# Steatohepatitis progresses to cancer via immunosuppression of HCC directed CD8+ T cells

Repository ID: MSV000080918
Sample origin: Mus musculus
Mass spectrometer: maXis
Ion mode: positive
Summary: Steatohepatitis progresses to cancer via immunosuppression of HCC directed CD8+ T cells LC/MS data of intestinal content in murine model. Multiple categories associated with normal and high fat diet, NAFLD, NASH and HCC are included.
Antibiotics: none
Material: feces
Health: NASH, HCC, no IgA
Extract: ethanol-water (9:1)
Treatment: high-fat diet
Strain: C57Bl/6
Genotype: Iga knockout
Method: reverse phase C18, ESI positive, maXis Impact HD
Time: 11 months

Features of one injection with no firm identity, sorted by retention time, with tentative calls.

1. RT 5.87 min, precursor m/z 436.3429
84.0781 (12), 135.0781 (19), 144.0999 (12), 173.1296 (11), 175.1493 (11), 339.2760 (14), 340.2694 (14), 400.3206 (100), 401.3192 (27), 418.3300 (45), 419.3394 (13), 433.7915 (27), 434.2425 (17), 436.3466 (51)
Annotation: Candidate ion formulas, none certain: C26H46NO4+, score 0.62. The first would be C26H45NO4 as [M+H]+. Assuming C26H46NO4+: main product ions: 418.3300 C26H44NO3+, 400.3206 C26H42NO2+. Neutral losses: H2O to 418.3300, 2 H2O to 400.3206.

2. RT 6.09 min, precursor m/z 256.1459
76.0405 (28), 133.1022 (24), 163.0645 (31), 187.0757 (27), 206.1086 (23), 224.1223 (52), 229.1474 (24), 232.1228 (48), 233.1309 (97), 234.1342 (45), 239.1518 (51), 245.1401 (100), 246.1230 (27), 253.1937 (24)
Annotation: Not annotated.

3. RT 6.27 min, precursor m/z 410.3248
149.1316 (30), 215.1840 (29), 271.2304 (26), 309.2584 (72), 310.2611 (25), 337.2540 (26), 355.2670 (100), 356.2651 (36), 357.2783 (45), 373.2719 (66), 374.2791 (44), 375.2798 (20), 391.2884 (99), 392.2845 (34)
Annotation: Tentative composition C24H44NO4+. A better scan would help confirm this. Some main peaks are unassigned, so the spectrum may be mixed.

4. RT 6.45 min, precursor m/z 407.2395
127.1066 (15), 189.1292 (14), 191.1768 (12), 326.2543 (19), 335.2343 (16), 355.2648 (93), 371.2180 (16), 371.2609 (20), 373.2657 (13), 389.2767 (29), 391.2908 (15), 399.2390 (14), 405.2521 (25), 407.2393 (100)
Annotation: Neutral losses: HCl to 371.2609, 2 H2O to 371.2180.

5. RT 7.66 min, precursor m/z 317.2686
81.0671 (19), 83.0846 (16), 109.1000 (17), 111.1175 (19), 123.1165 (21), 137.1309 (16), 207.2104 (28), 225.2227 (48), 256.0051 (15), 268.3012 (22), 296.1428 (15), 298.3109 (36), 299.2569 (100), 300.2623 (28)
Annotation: Tentatively the lipid MG 15:0 (C18H36O4, [M+H]+).

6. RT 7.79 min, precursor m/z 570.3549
104.1057 (17), 124.9986 (5, C2H6O4P+), 184.0745 (70, C12H10NO+), 185.0756 (3), 509.2653 (3), 552.3429 (3, C30H51NO6P+ loss of H2O), 568.3416 (7), 570.3553 (100, C30H53NO7P+ precursor)
Annotation: C30H53NO7P+; most likely C30H52NO7P as [M+H]+. No structure assigned. Likely class: Glycerophospholipids. A better scan would help confirm this. (p = 0.92)

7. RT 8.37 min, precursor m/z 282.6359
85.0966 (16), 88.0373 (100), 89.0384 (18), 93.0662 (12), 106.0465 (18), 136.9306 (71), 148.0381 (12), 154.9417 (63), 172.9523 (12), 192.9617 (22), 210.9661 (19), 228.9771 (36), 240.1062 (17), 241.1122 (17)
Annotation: Not annotated.

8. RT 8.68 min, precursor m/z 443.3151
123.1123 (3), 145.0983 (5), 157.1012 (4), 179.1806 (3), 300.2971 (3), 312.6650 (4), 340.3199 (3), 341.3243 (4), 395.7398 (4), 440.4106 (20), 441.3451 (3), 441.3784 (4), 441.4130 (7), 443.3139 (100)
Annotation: Tentative composition C26H44NaO4+. This ion alone may not settle the call.

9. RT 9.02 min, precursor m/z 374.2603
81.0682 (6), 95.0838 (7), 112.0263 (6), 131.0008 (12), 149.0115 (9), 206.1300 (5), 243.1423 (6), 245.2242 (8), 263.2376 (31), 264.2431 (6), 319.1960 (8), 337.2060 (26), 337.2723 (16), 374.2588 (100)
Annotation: Unassigned.

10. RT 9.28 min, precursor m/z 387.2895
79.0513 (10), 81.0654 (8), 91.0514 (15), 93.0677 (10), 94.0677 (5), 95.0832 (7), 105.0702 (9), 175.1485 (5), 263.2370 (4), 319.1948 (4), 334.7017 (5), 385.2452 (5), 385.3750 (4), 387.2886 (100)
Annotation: Tentative composition C25H39O3+.

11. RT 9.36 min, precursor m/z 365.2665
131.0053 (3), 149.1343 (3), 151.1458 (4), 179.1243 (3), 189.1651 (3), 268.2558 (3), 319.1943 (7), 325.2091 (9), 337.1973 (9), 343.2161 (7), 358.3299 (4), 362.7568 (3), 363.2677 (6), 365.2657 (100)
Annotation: Tentative composition C20H38NaO4+. This ion alone may not settle the call.

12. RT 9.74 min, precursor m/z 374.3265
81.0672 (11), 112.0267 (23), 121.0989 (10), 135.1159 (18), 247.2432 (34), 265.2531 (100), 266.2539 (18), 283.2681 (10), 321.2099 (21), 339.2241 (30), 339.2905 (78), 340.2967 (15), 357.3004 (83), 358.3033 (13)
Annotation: Ion formula C21H44NO4+; adduct and structure open. A better scan would help confirm this.

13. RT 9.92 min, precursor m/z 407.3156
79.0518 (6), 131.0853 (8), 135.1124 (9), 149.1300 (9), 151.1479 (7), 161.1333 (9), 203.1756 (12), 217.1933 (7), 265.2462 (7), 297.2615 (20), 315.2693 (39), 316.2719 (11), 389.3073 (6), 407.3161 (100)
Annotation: Tentative composition C25H43O4+.

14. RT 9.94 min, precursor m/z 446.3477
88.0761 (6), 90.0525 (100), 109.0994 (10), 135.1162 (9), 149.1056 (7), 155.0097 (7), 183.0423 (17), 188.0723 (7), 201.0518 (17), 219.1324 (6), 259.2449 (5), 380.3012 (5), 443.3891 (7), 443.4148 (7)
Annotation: Tentative composition C24H48NO6+.

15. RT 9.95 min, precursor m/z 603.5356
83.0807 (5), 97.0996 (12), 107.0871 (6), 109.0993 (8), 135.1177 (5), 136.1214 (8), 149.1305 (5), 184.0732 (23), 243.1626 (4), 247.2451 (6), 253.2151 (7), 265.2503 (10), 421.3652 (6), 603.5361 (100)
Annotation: No confident match or formula.

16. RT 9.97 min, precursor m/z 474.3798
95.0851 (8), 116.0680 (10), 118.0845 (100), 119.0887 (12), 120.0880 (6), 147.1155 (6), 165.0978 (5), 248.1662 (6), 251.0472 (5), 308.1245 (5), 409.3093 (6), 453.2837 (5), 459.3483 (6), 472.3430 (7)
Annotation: Tentative composition C26H52NO6+.

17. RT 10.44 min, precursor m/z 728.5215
146.9816 (17, C2H5NaO4P+), 184.0735 (100), 523.4711 (11, C33H63O4+), 545.4545 (9), 546.4579 (5), 669.4466 (9, C35H67NaO8P+ loss of C3H9N), 728.5217 (43, C38H76NNaO8P+ precursor)
Annotation: Tentative composition C38H76NNaO8P+. Likely class: Glycerophospholipids. (p = 0.87)

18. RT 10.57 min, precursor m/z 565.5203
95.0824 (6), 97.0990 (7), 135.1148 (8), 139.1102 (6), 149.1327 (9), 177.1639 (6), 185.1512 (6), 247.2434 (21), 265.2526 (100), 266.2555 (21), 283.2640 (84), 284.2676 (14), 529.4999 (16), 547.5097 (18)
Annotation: Ion formula C36H69O4+; adduct and structure open. A better scan would help confirm this.

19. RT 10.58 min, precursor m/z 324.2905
81.0683 (20), 97.0995 (22), 123.1162 (18, C9H15+), 135.1128 (14), 149.1325 (14, C11H17+), 167.1427 (15, C11H19O+), 177.1687 (16), 185.1521 (19, C11H21O2+), 213.1882 (16), 247.2418 (22, C18H31+ loss of C2H7NO2), 265.2526 (100, C18H33O+ loss of C2H5NO), 266.2575 (16), 283.2637 (62, C18H35O2+ loss of C2H3N), 284.2700 (31)
Annotation: Ion formula C20H38NO2+; adduct and structure open. A better scan would help confirm this. (p = 0.94)

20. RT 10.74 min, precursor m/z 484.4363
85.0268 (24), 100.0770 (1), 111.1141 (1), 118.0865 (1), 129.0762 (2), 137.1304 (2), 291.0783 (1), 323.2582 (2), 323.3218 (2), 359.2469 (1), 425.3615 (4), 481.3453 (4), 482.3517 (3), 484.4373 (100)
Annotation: Tentative composition C29H58NO4+.

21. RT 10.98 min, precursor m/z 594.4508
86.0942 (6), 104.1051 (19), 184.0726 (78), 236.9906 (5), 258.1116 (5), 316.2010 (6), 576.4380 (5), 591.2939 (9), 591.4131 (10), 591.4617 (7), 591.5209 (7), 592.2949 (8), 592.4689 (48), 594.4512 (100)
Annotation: C31H65NO7P+; most likely C31H64NO7P as [M+H]+. No structure assigned.

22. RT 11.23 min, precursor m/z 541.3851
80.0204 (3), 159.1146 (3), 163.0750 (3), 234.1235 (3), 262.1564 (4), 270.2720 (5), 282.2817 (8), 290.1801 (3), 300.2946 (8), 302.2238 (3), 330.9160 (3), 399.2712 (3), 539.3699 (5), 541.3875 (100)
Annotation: Tentative composition C32H54NaO5+. This ion alone may not settle the call.

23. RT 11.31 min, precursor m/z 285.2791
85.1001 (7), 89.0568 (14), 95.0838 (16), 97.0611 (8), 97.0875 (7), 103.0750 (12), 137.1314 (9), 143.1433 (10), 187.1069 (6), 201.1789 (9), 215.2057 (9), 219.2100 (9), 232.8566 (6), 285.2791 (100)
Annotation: Ion formula C18H37O2+; adduct and structure open.

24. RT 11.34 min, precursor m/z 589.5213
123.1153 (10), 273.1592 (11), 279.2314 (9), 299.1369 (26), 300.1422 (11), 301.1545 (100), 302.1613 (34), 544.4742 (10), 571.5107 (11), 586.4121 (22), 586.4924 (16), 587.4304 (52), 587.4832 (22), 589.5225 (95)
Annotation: No confident match or formula.

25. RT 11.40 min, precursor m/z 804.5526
146.9809 (26), 184.0724 (100, C5H15NO4P+), 185.0765 (4), 601.5232 (7), 621.4874 (9, C41H65O4+), 623.5010 (15), 745.4814 (7, C43H70O8P+ loss of C3H9N), 747.4941 (15, C43H72O8P+ loss of C3H7N), 748.4922 (5, C42H71NO8P+ loss of C4H8), 804.5557 (22, C46H79NO8P+ precursor)
Annotation: Probably PC 38:7, C46H78NO8P, as [M+H]+. A better scan would help confirm this. (p = 0.86)

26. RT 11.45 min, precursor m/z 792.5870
124.9970 (5), 146.9822 (5), 184.0735 (100, C5H15NO4P+), 185.0769 (5), 649.5179 (6), 653.5454 (4), 729.4805 (5), 730.4846 (9), 747.4911 (4), 788.5596 (12), 789.5534 (13), 790.5345 (18), 792.5854 (21, C46H83NO7P+ precursor)
Annotation: Probably PC O-38:6, C46H82NO7P, as [M+H]+. (p = 0.82)

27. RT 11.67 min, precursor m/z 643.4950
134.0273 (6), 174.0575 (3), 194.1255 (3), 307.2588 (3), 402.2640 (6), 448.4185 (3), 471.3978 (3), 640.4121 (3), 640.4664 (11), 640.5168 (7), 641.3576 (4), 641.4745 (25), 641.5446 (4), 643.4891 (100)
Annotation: Tentative composition C38H68NaO6+. A better scan would help confirm this.

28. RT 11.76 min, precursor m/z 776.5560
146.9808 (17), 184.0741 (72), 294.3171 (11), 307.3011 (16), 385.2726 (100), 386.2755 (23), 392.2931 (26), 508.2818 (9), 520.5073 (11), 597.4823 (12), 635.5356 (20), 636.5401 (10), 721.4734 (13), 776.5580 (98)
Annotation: Tentative composition C45H79NO7P+. A better scan would help confirm this.

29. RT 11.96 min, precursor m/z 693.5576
124.9968 (7, C4HN2O3+), 184.0745 (100, C12H10NO+), 185.0737 (6), 551.5008 (31, C35H67O4+), 552.5349 (45, C35H70NO3+), 553.5319 (19), 689.5603 (9), 690.5671 (33), 691.4802 (5), 691.5585 (12), 693.5633 (45)
Annotation: Tentative composition C37H78N2O7P+. (p = 0.53)
